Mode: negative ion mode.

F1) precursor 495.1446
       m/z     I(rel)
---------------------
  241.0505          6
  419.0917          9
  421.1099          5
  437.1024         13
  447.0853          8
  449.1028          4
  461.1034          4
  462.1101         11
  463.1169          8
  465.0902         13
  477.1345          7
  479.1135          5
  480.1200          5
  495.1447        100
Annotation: Composition C30H23O7-; not identified further. Collision energy 27.5.

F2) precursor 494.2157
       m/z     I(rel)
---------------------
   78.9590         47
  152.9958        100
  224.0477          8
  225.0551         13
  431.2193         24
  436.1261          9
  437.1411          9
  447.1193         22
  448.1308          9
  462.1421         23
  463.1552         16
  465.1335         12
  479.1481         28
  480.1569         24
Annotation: Tentative composition C21H37NO10P-. Collision energy 27.5.

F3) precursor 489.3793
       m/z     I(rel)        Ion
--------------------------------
   59.0138        100  C2H3O2-
Annotation: Tentative composition C27H53O7-. Collision energy 27.5.

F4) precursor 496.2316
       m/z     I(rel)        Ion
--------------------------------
   61.9882          4
   78.9590         48     O3P-
   96.9695          6   H2O4P-
  152.9959        100 C3H6O5P-
  171.0061          4 C3H8O6P-
  433.2356         28
Annotation: Likely formula C21H40NO10P ([M-H]-, ion C21H39NO10P-). Class: Glycerophospholipids. Collision energy 27.5.

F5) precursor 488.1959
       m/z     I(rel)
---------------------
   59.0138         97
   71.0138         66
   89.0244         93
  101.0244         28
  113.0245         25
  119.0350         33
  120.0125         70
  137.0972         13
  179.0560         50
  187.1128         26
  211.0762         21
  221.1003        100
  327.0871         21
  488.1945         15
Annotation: Small ions: 137.0972 C9H13O-, 113.0245 C5H5O3-, 101.0244 C4H5O3-, 89.0244 C3H5O3-, 71.0138 C3H3O2-, 59.0138 C2H3O2-. Possible markers: 113.0245 (hexuronic acid or hexose fragment), 89.0244 (lactate). Collision energy 27.5.

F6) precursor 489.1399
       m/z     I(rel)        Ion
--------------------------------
   93.0345         18   C6H5O-
  119.0501         26   C8H7O-
  131.0501          6   C9H7O-
  143.0500          5  C10H7O-
  163.0399         15  C9H7O3-
  210.0682          8
  211.0762         39 C14H11O2-
  235.0768          6 C16H11O2-
  237.0919         51
  238.0967          5
  239.1076         14 C16H15O2-
  253.0869          6 C16H13O3-
  265.0869         16
  489.1401        100 precursor
Annotation: Likely formula C24H26O11 ([M-H]-, ion C24H25O11-). Collision energy 27.5.

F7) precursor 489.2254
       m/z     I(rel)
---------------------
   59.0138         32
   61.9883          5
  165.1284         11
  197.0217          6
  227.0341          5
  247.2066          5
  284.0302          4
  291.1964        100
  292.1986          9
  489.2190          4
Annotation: Likely formula C24H38O8 ([M+Cl]-, ion C24H38ClO8-). Collision energy 27.5.

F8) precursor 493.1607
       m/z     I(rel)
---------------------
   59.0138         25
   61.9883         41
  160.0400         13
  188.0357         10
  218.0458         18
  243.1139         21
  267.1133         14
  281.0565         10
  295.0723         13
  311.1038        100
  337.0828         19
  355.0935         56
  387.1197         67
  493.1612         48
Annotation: Small ions: 59.0138 C2H3O2-. Formula candidates: C18H29N4O10S-, score 0.25. Collision energy 27.5.

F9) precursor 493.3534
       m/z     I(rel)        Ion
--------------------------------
   59.0138         90  C2H3O2-
   83.0502          3
  111.0452         11  C6H7O2-
  122.0374         10
  123.0453         26  C7H7O2-
  139.0764         11 C8H11O2-
  154.0278          4
  181.0870          4
  323.2957         13 C21H39O2-
  361.3475         10
  389.3423        100
  390.3463         10
  407.3526         23
  433.3310         14
Annotation: Composition C29H49O6-; not identified further. Collision energy 27.5.

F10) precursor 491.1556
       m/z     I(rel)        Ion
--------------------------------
   59.0138         11  C2H3O2-
   60.9929         14    CHO3-
   61.9882          8
   69.9022         11
   69.9064          8
   78.9590          9
   88.9880        100   C2HO4-
  189.0769          6 C8H13O5-
  195.1391         10 C12H19O2-
  205.1228         10
  223.1338        100 C13H19O3-
  224.1379          6
  278.9720          5
  295.2278          9
Annotation: Tentative composition C24H27O11-. Collision energy 27.5.

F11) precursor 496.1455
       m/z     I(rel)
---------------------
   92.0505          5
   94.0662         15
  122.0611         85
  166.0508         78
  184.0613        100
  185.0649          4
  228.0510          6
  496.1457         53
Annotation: Small ions: 122.0611 C7H8NO-, 94.0662 C6H8N-. Collision energy 27.5.

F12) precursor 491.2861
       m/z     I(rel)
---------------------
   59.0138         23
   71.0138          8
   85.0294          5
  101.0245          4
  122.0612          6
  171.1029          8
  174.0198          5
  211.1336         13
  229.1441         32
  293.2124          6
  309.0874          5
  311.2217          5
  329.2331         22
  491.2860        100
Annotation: Likely formula C24H44O10 ([M-H]-, ion C24H43O10-). Collision energy 27.5.

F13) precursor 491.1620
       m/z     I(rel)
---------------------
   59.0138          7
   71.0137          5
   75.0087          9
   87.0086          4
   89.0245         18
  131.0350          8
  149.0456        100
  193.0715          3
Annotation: Small ions: 89.0245 C3H5O3-, 75.0087 C2H3O3-, 71.0137 C3H3O2-, 59.0138 C2H3O2-. Possible markers: 89.0245 (lactate). Collision energy 27.5.

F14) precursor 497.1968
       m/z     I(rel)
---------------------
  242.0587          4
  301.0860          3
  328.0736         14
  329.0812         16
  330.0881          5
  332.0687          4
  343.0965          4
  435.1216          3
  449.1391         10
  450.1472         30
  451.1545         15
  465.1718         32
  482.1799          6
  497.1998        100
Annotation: Likely formula C31H30O6 ([M-H]-, ion C31H29O6-). Collision energy 27.5.

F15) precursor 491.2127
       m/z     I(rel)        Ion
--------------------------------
   59.0138        100  C2H3O2-
   71.0138         31  C3H3O2-
   73.0295         19  C3H5O2-
   85.0294          8  C4H5O2-
   89.0243         17  C3H5O3-
  101.0244         29  C4H5O3-
  108.0457          9
  113.0241          7  C5H5O3-
  120.0454          7
  134.0611         12
  164.0353         14
  176.0344          7
  283.1066          7
  311.1029         28
Annotation: Likely formula C22H36O12 ([M-H]-, ion C22H35O12-). Collision energy 27.5.

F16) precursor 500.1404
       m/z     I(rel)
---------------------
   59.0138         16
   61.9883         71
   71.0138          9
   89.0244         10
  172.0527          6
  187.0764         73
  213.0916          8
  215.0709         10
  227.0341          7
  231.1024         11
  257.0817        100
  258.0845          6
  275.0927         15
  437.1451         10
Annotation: Small ions: 89.0244 C3H5O3-, 71.0138 C3H3O2-, 59.0138 C2H3O2-. Collision energy 27.5.

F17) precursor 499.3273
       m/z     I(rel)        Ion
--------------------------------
   59.0138        100  C2H3O2-
  152.9960          3
  225.2223          7 C15H29O-
  271.2277         17
  365.2704         11 C22H37O4-
Annotation: Tentative composition C27H47O8-. Collision energy 27.5.

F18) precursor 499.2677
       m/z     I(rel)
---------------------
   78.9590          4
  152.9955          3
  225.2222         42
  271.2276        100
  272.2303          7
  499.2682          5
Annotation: Composition C22H44O10P-; not identified further. Collision energy 27.5.

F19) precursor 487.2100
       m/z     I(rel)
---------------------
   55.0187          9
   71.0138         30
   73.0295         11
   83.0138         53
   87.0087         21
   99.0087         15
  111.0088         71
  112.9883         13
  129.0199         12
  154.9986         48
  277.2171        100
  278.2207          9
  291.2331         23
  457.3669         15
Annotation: Small ions: 129.0199 C5H5O4-, 111.0088 C5H3O3-, 99.0087 C4H3O3-, 87.0087 C3H3O3-, 83.0138 C4H3O2-, 73.0295 C3H5O2-, 71.0138 C3H3O2-, 55.0187 C3H3O-. Collision energy 27.5.

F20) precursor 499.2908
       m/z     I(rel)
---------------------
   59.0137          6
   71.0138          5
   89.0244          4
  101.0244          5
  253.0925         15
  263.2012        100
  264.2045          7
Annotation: Likely formula C26H44O9 ([M-H]-, ion C26H43O9-). Collision energy 27.5.

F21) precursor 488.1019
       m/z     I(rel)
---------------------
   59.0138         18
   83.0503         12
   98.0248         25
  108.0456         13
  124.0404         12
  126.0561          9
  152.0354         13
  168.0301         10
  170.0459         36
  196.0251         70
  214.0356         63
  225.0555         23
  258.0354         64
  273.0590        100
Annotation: Small ions: 152.0354 C7H6NO3-, 126.0561 C6H8NO2-, 124.0404 C6H6NO2-, 108.0456 C6H6NO-, 98.0248 C4H4NO2-, 83.0503 C5H7O-, 59.0138 C2H3O2-. Collision energy 27.5.

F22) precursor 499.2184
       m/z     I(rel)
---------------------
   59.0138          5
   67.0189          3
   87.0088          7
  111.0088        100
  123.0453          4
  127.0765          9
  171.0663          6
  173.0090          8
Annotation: Small ions: 127.0765 C7H11O2-, 111.0088 C5H3O3-, 87.0088 C3H3O3-, 59.0138 C2H3O2-. Collision energy 27.5.

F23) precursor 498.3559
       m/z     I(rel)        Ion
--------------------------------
   73.0407         20 C2H5N2O-
   74.0247         44 C2H4NO2-
  143.1189         23 C7H15N2O-
  152.0720          7 C8H10NO2-
  169.0978          8
  169.1344          5 C9H17N2O-
  187.1087          7 C8H15N2O3-
  200.1402         46 C9H18N3O2-
  226.2174         39 C14H28NO-
  283.2387         18
  397.3070          5
  454.3282        100
  455.3311         12
  498.3549         41 precursor
Annotation: Likely formula C26H49N3O6 ([M-H]-, ion C26H48N3O6-). Collision energy 27.5.

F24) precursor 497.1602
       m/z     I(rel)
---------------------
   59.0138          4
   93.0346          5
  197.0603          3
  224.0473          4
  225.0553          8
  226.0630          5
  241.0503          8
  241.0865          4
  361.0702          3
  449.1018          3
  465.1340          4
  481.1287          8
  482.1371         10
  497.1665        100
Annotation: Small ions: 93.0346 C6H5O-, 59.0138 C2H3O2-. Possible markers: 93.0346 (phenolate). Formula candidates: C25H26ClN4O5-, score 0.11. Collision energy 27.5.

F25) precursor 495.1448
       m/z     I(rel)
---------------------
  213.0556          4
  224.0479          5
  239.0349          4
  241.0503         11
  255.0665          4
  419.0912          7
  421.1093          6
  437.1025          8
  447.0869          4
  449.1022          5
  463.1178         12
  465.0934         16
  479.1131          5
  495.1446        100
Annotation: Composition C30H23O7-; not identified further. Collision energy 27.5.

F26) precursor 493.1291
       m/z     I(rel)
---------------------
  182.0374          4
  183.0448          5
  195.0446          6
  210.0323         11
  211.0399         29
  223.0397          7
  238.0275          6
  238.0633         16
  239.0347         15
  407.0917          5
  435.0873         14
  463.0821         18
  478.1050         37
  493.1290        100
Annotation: Tentative composition C30H21O7-. Collision energy 27.5.

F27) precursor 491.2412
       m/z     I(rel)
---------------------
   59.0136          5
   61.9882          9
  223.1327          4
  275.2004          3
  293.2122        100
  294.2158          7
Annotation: Small ions: 59.0136 C2H3O2-. Collision energy 27.5.

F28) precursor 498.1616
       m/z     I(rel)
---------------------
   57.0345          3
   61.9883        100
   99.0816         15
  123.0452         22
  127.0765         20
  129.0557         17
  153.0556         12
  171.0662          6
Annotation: Small ions: 129.0557 C6H9O3-, 127.0765 C7H11O2-, 123.0452 C7H7O2-, 99.0816 C6H11O-. Collision energy 27.5.

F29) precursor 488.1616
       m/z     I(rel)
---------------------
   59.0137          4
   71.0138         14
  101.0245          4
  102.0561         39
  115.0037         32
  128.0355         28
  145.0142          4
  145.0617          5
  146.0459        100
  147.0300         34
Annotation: Small ions: 128.0355 C5H6NO3-, 115.0037 C4H3O4-, 102.0561 C4H8NO2-, 71.0138 C3H3O2-. Collision energy 27.5.

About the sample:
Species named by the depositors: Bletilla striata
Mass spectrometer: Q Exactive
Data set: Reference metabolome of Bletilla striata, several tissues, redundant spectra removed
